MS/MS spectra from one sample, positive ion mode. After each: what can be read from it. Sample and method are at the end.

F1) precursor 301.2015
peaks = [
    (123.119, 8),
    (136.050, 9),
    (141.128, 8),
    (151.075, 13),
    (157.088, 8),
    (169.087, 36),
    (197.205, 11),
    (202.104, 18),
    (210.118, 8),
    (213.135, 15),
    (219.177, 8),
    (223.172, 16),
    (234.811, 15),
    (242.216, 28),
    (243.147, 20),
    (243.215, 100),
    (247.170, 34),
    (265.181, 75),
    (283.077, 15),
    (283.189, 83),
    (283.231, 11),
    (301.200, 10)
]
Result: Peaks explained: 283.189 C16H27O4+, 265.181 C16H25O3+, 169.087 C9H13O3+. Ion formula probably C16H29O5+. tR 989 s.

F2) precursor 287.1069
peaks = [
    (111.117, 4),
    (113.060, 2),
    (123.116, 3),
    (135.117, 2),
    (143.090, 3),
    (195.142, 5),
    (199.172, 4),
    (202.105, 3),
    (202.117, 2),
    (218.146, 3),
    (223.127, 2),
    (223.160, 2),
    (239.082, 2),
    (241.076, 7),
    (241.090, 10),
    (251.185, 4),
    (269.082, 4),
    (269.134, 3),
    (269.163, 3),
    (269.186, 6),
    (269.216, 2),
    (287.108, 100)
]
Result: Fragments with one fitting formula: 135.117 C10H15+, 111.117 C8H15+. tR 984 s.

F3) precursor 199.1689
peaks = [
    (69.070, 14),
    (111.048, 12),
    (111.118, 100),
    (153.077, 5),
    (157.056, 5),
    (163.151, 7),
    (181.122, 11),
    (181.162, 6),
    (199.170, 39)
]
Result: Ion C12H23O2+, likely [M+H]+ of C12H22O2; structure open. This scan alone may not settle the call. (p = 0.72). tR 985 s.
Structure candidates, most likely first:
- 1-Octen-3-yl butyrate, C=CC(CCCCC)OC(=O)CCC as [M+H]+: 11%
- CC(C)C(=O)OCC(C)(C)C(O)C(C)C as [M+H-H2O]+: 3%
- not listed: 86%

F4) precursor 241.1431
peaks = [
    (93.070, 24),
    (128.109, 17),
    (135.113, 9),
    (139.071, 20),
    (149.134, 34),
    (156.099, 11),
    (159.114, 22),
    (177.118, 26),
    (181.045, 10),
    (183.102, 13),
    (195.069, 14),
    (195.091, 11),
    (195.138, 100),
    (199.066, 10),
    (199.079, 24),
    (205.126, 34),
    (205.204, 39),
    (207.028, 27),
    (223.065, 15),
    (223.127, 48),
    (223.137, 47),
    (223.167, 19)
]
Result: Fragments: 195.138 C12H19O2+, 183.102 C10H15O3+, 149.134 C11H17+, 93.070 C7H9+. Ion formula C13H21O4+; adduct and structure open. tR 984 s.

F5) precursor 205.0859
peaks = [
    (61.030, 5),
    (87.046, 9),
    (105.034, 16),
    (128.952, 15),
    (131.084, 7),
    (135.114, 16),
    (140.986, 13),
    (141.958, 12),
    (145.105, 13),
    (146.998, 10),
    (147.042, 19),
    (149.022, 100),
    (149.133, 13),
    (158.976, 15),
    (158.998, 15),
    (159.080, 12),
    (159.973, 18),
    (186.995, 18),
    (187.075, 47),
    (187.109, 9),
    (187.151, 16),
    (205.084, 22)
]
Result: Assigned ions: 187.075 C12H11O2+, 159.080 C11H11O+, 105.034 C7H5O+. Ion C12H13O3+, likely [M+H]+ of C12H12O3; structure open. tR 984 s.

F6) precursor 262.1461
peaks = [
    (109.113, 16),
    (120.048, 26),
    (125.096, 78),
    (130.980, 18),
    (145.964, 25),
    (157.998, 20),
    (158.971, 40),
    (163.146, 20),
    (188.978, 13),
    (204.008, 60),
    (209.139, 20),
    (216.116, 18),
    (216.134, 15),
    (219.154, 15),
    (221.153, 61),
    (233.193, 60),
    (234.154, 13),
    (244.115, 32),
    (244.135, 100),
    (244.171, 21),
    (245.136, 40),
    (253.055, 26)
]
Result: Mass differences fit H2O to 244.135. tR 973 s.

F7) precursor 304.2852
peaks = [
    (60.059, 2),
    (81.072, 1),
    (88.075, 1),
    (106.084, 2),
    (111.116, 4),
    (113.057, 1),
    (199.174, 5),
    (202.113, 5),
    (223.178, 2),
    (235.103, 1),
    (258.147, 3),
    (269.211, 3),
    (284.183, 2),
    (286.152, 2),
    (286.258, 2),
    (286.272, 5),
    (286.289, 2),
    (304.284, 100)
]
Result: Fragments with one fitting formula: 88.075 C4H10NO+. tR 973 s.

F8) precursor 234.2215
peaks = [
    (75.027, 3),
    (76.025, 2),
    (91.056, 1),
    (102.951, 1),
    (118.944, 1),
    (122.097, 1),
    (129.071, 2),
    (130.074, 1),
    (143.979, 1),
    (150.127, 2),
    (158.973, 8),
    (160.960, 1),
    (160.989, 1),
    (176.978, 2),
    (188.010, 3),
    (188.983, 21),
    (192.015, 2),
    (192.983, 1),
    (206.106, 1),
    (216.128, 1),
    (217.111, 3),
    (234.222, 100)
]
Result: Fragments with one fitting formula: 122.097 C8H12N+. tR 988 s.

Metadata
Organism: Aspergillus sydowii
MS platform: TripleTOF 5600
Study design: Aspergillus sydowii was grown at optimal (1 M) and saturated (5.13 M) NaCl to study the metabolome under hypersaline stress. Culture supernatants were compared with their matching salt media controls without the fungus.
Strain: EXF-12860
Time: 4 days
Material: culture supernatant
Method: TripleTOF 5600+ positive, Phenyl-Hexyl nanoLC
Treatment: 1 M NaCl (optimal)
Data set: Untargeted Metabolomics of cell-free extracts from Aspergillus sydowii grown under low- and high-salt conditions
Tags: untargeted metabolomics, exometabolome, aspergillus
